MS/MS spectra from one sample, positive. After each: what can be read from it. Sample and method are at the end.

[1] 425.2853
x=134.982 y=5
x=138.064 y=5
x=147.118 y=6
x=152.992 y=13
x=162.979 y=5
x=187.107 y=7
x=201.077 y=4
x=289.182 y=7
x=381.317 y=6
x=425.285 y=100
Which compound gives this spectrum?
Tentative composition C22H42NaO6+. This scan alone may not settle the call. Elutes at 512 s.

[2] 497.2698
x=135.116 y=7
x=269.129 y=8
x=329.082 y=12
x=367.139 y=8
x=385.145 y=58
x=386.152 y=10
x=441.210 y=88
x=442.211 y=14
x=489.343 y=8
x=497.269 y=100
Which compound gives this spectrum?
Tentative composition C24H42NaO9+. Estimated probability 0.58. Elutes at 510 s.
Peak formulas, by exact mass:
  m/z 135.116 C10H15+
  m/z 329.082 C12H18NaO9+
  m/z 385.145 C16H26NaO9+
  m/z 441.210 C20H34NaO9+ loss of C4H8
  m/z 497.269 C24H42NaO9+ (precursor)

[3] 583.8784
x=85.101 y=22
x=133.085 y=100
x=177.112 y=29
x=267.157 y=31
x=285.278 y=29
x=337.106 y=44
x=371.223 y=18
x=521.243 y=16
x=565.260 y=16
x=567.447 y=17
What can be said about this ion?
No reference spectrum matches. No confident formula. Small ions: 85.101 C6H13+. Elutes at 501 s.

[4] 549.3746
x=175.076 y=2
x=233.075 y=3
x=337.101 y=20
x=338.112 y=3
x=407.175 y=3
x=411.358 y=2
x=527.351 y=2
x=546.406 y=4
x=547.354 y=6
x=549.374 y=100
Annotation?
Tentative composition C30H54NaO7+. This ion alone may not settle the call. Elutes at 501 s.

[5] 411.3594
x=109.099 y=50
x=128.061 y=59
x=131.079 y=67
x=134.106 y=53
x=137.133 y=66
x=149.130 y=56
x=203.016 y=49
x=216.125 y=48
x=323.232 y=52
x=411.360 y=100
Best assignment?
Tentative composition C29H47O+. This scan alone may not settle the call. Some main peaks are unassigned, so the spectrum may be mixed. Elutes at 501 s.

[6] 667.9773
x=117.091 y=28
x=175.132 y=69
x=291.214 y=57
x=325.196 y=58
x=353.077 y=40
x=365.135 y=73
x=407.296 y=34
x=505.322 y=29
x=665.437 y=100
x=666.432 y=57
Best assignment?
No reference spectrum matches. No confident formula. Small ions: 117.091 C6H13O2+. Elutes at 525 s.

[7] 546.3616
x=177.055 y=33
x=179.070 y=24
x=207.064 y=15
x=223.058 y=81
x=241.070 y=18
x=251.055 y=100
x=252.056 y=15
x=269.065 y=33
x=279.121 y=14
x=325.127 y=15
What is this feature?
C28H52NO9+; most likely C28H48O9 as [M+NH4]+. No structure assigned. Estimated probability 0.87. Elutes at 526 s.
Peak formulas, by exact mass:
  m/z 177.055 C10H9O3+
  m/z 179.070 C10H11O3+
  m/z 207.064 C11H11O4+
  m/z 223.058 C11H11O5+
  m/z 241.070 C11H13O6+
  m/z 251.055 C12H11O6+
  m/z 269.065 C12H13O7+
  m/z 279.121 C15H19O5+

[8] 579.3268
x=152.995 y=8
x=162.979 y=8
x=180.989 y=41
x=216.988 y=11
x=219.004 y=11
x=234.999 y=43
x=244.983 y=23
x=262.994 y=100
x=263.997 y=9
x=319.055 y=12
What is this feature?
Tentative composition C28H52O10P+. Estimated probability 0.67. Elutes at 512 s.
Peak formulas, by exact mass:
  m/z 152.995 C3H6O5P+
  m/z 162.979 C4H4O5P+
  m/z 180.989 C4H6O6P+
  m/z 216.988 C7H6O6P+
  m/z 219.004 C7H8O6P+
  m/z 234.999 C7H8O7P+
  m/z 244.983 C8H6O7P+
  m/z 262.994 C8H8O8P+

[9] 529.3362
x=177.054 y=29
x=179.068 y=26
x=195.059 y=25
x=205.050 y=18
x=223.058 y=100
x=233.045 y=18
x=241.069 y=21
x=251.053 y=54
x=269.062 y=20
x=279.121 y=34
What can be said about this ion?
Tentative composition C28H49O9+. This ion alone may not settle the call. Estimated probability 0.84. Elutes at 526 s.
Peak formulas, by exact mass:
  m/z 177.054 C10H9O3+
  m/z 223.058 C11H11O5+
  m/z 233.045 C12H9O5+
  m/z 279.121 C15H19O5+

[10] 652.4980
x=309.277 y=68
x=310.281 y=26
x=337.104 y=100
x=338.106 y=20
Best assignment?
Ion formula C34H70NO10+; adduct and structure open. Elutes at 533 s.

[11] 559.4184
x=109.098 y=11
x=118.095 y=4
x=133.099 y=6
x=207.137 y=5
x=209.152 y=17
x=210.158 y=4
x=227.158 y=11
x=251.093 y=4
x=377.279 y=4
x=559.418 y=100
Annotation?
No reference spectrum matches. No confident formula. Elutes at 529 s.

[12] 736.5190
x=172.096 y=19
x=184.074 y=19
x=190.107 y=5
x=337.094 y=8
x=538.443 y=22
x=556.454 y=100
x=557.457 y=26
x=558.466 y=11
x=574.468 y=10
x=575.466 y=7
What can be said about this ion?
C38H74NO12+; most likely C38H73NO12 as [M+H]+. No structure assigned. Estimated probability 0.77. Elutes at 520 s.
Candidates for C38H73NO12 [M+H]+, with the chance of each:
  CCCCCCCCCCCCCCCCCCCCCCC(O)C(=O)NC(COC1OC(CO)C(O)C(O)C1O)C(O)C(O)CCCC(=O)O (in silico): 0.13
  other: 0.87
Peak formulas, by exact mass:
  m/z 172.096 C8H14NO3+
  m/z 190.107 C8H16NO4+
  m/z 538.443 C32H60NO5+
  m/z 556.454 C32H62NO6+
  m/z 574.468 C32H64NO7+
  m/z 575.466 C36H63O5+

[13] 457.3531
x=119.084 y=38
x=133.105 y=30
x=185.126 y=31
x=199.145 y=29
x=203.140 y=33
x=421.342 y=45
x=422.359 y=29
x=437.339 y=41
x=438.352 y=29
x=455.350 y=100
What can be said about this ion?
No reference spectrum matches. No confident formula. Elutes at 510 s.

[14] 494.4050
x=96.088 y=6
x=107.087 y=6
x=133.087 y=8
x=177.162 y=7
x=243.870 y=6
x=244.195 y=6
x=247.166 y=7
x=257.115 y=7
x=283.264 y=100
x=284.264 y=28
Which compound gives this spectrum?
Tentative composition C26H56NO7+. This scan alone may not settle the call. Some main peaks are unassigned, so the spectrum may be mixed. Elutes at 532 s.

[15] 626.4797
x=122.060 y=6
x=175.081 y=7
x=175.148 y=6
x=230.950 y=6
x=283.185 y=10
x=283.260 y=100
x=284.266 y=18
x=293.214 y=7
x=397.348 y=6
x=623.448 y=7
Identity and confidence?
Tentative composition C32H68NO10+. This scan alone may not settle the call. Some main peaks are unassigned, so the spectrum may be mixed. Elutes at 525 s.

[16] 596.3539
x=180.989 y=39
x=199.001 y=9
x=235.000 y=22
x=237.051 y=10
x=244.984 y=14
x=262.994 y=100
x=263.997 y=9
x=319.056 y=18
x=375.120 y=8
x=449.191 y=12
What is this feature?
Tentative composition C28H55NO10P+. Estimated probability 0.64. Elutes at 515 s.
Peak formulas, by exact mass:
  m/z 180.989 C4H6O6P+
  m/z 235.000 C7H8O7P+
  m/z 237.051 C8H14O6P+
  m/z 244.984 C8H6O7P+
  m/z 262.994 C8H8O8P+
  m/z 319.056 C12H16O8P+

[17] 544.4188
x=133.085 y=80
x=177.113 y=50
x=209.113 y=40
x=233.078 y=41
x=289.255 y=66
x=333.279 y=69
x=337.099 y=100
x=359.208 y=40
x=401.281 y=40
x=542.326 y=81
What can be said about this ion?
Tentative composition C30H58NO7+. Some main peaks are unassigned, so the spectrum may be mixed. Elutes at 500 s.

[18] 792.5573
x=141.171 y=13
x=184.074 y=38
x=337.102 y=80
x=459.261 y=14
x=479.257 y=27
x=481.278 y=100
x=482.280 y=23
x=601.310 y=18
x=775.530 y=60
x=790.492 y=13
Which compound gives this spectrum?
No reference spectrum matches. No confident formula. Precursor loses NH3 to 775.530. Elutes at 517 s.

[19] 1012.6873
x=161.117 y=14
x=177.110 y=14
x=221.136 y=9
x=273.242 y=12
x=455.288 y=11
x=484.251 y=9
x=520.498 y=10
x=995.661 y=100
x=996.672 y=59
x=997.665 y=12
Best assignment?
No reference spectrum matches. No confident formula. Precursor loses NH3 to 995.661. Small ions: 161.117 C8H17O3+. Elutes at 505 s.

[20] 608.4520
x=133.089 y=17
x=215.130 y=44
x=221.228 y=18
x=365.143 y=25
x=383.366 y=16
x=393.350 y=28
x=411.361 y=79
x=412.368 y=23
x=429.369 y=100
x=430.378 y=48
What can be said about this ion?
Tentative composition C35H62NO7+. This scan alone may not settle the call. Estimated probability 0.77. Elutes at 519 s.
Peak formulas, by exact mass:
  m/z 215.130 C14H17NO+•
  m/z 383.366 C28H47+
  m/z 411.361 C29H47O+
  m/z 412.368 C29H48O+•
  m/z 429.369 C29H49O2+
  m/z 430.378 C29H50O2+•

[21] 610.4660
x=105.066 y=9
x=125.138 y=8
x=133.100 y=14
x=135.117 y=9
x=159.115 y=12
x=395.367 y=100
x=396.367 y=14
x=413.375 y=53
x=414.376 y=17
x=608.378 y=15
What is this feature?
C35H64NO7+; most likely C35H60O7 as [M+NH4]+. No structure assigned. Some main peaks are unassigned, so the spectrum may be mixed. Elutes at 506 s.

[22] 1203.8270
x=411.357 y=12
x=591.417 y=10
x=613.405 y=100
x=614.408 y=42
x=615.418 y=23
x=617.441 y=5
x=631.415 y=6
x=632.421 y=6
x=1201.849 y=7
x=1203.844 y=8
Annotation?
Tentative composition C70H116NaO14+. This ion alone may not settle the call. Some main peaks are unassigned, so the spectrum may be mixed. Elutes at 500 s.

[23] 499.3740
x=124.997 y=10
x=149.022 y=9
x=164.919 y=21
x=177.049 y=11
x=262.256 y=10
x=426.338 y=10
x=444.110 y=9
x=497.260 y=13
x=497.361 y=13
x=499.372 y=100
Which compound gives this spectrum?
Tentative composition C30H52NaO4+. Elutes at 519 s.

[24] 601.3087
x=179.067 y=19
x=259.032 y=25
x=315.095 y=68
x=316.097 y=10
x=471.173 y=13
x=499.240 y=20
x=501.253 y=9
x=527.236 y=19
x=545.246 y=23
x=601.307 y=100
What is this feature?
C28H51NaO10P+; most likely C28H51O10P as [M+Na]+. No structure assigned. Estimated probability 0.85. Elutes at 512 s.
Peak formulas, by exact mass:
  m/z 179.067 C8H12NaO3+
  m/z 315.095 C12H21NaO6P+
  m/z 471.173 C20H33NaO9P+
  m/z 499.240 C23H41NaO8P+
  m/z 527.236 C24H41NaO9P+ loss of C4H10O
  m/z 545.246 C24H43NaO10P+ loss of C4H8
  m/z 601.307 C28H51NaO10P+ (precursor)

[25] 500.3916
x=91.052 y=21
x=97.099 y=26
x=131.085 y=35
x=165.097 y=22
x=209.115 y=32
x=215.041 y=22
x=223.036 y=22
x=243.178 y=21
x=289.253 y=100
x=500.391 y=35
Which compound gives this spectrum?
Tentative composition C28H54NO6+. This scan alone may not settle the call. Elutes at 502 s.

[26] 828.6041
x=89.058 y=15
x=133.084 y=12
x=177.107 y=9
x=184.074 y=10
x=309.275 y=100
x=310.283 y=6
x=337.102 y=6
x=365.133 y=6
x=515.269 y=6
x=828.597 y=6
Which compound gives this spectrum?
Tentative composition C42H86NO14+. This scan alone may not settle the call. Some main peaks are unassigned, so the spectrum may be mixed. Elutes at 523 s.

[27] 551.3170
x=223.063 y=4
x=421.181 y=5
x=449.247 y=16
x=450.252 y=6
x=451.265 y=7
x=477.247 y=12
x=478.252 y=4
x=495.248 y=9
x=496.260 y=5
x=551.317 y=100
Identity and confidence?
Tentative composition C28H48NaO9+. This ion alone may not settle the call. Elutes at 524 s.

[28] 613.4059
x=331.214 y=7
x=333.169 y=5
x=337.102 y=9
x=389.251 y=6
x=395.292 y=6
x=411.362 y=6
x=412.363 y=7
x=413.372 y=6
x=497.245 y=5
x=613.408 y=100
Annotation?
Tentative composition C35H58NaO7+. This scan alone may not settle the call. Elutes at 499 s.

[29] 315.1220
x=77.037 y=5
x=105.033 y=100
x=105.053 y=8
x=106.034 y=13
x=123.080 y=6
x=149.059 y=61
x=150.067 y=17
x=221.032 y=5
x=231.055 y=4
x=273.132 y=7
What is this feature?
[M+H]+ of C18H18O5; probably Diethylene glycol dibenzoate, O=C(OCCOCCOC(=O)c1ccccc1)c1ccccc1 or a near isomer. Estimated probability 0.84. Elutes at 524 s.
Candidates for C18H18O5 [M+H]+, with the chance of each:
  Diethylene glycol dibenzoate, O=C(OCCOCCOC(=O)c1ccccc1)c1ccccc1: 0.48
  other: 0.52
Peak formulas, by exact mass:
  m/z 105.033 C7H5O+
  m/z 123.080 C8H11O+
  m/z 149.059 C9H9O2+
  m/z 150.067 C9H10O2+•

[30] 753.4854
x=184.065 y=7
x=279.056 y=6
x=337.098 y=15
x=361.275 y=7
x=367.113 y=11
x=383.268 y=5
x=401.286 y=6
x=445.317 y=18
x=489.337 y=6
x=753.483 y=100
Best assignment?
Tentative composition C39H69N4O8S+. This ion alone may not settle the call. Estimated probability 0.50. Elutes at 520 s.
Peak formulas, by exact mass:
  m/z 279.056 C7H11N4O8+
  m/z 361.275 C20H41O3S+
  m/z 401.286 C26H41OS+
  m/z 753.483 C39H69N4O8S+ (precursor)

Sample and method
Source: Homo sapiens
Instrument: maXis
Study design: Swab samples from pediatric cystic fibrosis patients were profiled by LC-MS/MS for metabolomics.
Method: maXis LC-MS/MS
Clinical group: pediatric cystic fibrosis
Dataset: Pediatric CF samples
